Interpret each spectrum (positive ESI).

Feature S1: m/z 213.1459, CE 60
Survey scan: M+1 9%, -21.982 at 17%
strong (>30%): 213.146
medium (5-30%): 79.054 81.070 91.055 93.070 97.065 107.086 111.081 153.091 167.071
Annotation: Low-mass fragments fit 153.091 C9H13O2+. Retention 308 s.

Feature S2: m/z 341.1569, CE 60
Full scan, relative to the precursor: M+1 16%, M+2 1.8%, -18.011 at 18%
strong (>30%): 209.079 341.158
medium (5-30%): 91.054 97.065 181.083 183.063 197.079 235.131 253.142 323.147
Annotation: Tentative composition C15H26NaO7+. (p = 0.60). Retention 309 s.
Peak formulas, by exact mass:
91.054 C7H7+
97.065 C6H9O+
181.083 C8H14NaO3+
183.063 C7H12NaO4+
197.079 C8H14NaO4+
209.079 C9H14NaO4+
235.131 C12H20NaO3+
253.142 C12H22NaO4+ loss of C3H4O3
323.147 C15H24NaO6+ loss of H2O
341.158 C15H26NaO7+ precursor

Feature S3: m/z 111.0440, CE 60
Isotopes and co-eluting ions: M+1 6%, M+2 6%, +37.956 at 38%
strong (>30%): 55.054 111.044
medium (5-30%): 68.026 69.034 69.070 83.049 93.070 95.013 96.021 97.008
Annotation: C6H7O2+; most likely C6H6O2 as [M+H]+. No structure assigned. (p = 0.85). Retention 307 s.
Peak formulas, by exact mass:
55.054 C4H7+ loss of C2O2
69.034 C4H5O+ loss of C2H2O
83.049 C5H7O+ loss of CO
95.013 C5H3O2+ loss of CH4
96.021 C5H4O2+•
111.044 C6H7O2+ precursor
Chance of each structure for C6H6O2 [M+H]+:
2-Acetylfuran, CC(=O)c1ccco1, p=0.06
Hydroquinone, Oc1ccc(O)cc1, p=0.06
Resorcinol, Oc1cccc(O)c1, p=0.06
Catechol, Oc1ccccc1O, p=0.04
other, p=0.78

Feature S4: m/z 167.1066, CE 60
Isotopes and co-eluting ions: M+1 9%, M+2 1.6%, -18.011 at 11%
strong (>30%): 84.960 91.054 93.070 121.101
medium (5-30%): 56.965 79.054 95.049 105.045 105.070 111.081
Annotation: C10H15O2+; most likely C10H14O2 as [M+H]+. No structure assigned. (p = 0.86). Retention 313 s.
Peak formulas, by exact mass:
79.054 C6H7+ loss of C4H8O2
91.054 C7H7+ loss of C3H8O2
93.070 C7H9+ loss of C3H6O2
95.049 C6H7O+ loss of C4H8O
105.070 C8H9+ loss of C2H6O2
111.081 C7H11O+ loss of C3H4O
121.101 C9H13+ loss of CH2O2

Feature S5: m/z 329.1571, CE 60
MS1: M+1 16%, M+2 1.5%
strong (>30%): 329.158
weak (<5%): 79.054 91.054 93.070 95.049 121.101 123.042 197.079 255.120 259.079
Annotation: C14H26NaO7+; most likely C14H26O7 as [M+Na]+. No structure assigned. This scan alone may not settle the call. (p = 0.77). Retention 314 s.
Peak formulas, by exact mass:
79.054 C6H7+
91.054 C7H7+
93.070 C7H9+
95.049 C6H7O+
121.101 C9H13+
123.042 C5H8NaO2+
197.079 C8H14NaO4+
255.120 C11H20NaO5+ loss of C3H6O2
259.079 C9H16NaO7+ loss of C5H10
329.158 C14H26NaO7+ precursor

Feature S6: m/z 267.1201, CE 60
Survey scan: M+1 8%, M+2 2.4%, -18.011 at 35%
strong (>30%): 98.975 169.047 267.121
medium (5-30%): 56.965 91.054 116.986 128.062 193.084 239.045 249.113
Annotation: C12H20NaO5+; most likely C12H20O5 as [M+Na]+. No structure assigned. This scan alone may not settle the call. (p = 0.80). Retention 309 s.
Peak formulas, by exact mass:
91.054 C7H7+
169.047 C6H10NaO4+ loss of C6H10O
193.084 C9H14NaO3+ loss of C3H6O2
267.121 C12H20NaO5+ precursor

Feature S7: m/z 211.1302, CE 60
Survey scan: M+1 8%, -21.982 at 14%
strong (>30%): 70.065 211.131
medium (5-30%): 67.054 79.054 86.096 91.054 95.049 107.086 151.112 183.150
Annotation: Low-mass fragments fit 86.096 C5H12N+. Possible markers: 86.096 (leucine or isoleucine immonium). Retention 315 s.

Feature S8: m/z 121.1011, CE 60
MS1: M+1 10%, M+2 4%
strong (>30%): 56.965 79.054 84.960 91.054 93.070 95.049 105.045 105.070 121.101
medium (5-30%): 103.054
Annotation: Composition C9H13+; not identified further. Some main peaks are unassigned, so the spectrum may be mixed. Retention 314 s.

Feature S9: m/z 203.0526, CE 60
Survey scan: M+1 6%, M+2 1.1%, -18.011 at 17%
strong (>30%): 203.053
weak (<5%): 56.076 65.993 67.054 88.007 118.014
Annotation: Composition C6H12NaO6+; not identified further. This scan alone may not settle the call. Retention 310 s.

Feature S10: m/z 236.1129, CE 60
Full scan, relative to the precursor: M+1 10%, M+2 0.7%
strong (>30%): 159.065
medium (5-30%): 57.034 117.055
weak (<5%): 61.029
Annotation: Likely triacetin, CC(=O)OCC(COC(C)=O)OC(C)=O (C9H14O6, [M+NH4]+). (p = 0.79). Retention 307 s.
Peak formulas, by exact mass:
57.034 C3H5O+
117.055 C5H9O3+
159.065 C7H11O4+ loss of C2H7NO2
Chance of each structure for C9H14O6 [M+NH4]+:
triacetin, CC(=O)OCC(COC(C)=O)OC(C)=O, p=0.79
other, p=0.21

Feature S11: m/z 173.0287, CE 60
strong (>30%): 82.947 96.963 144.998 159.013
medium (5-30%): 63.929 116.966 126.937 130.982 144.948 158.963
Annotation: Likely inorganic or metal-containing ion. (p = 0.80) The spectrum may be mixed. Retention 309 s.

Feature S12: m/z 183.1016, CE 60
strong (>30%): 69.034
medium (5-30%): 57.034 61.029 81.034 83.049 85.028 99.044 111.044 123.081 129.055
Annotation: C10H15O3+; most likely C10H14O3 as [M+H]+. No structure assigned. (p = 0.76) The spectrum may be mixed. Retention 310 s.
Peak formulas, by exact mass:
57.034 C3H5O+
61.029 C2H5O2+
69.034 C4H5O+
81.034 C5H5O+
83.049 C5H7O+
85.028 C4H5O2+ loss of C6H10O
99.044 C5H7O2+ loss of C5H8O
111.044 C6H7O2+ loss of C4H8O
123.081 C8H11O+ loss of C2H4O2
129.055 C6H9O3+ loss of C4H6

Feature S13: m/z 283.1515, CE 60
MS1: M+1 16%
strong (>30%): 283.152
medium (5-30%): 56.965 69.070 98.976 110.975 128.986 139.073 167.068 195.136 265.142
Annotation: C13H24NaO5+; most likely C13H24O5 as [M+Na]+. No structure assigned. (p = 0.75). Retention 309 s.
Peak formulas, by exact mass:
69.070 C5H9+
139.073 C6H12NaO2+
167.068 C7H12NaO3+
195.136 C10H20NaO2+ loss of C3H4O3
265.142 C13H22NaO4+ loss of H2O
283.152 C13H24NaO5+ precursor

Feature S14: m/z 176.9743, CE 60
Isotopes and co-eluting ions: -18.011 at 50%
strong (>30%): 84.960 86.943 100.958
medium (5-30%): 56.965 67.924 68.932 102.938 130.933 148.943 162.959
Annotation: Likely inorganic or metal-containing ion. (p = 0.80). Retention 310 s.

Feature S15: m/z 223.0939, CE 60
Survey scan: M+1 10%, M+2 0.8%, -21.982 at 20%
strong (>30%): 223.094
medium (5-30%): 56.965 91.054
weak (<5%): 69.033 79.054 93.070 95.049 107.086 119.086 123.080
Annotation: C10H16NaO4+; most likely C10H16O4 as [M+Na]+. No structure assigned. This ion alone may not settle the call. (p = 0.90). Retention 309 s.
Peak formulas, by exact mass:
69.033 C4H5O+
79.054 C6H7+
91.054 C7H7+
93.070 C7H9+
95.049 C6H7O+
107.086 C8H11+
119.086 C9H11+
123.080 C8H11O+
223.094 C10H16NaO4+ precursor

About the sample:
Organism: Cormus domestica
Mass spectrometer: Thermo Q Exactive Orbitrap
Time: T2 (ripening stage 2)
Method: positive mode, data-dependent top5 MS2
Extract: ethanol:water 4:1
Material: fruit
Sample: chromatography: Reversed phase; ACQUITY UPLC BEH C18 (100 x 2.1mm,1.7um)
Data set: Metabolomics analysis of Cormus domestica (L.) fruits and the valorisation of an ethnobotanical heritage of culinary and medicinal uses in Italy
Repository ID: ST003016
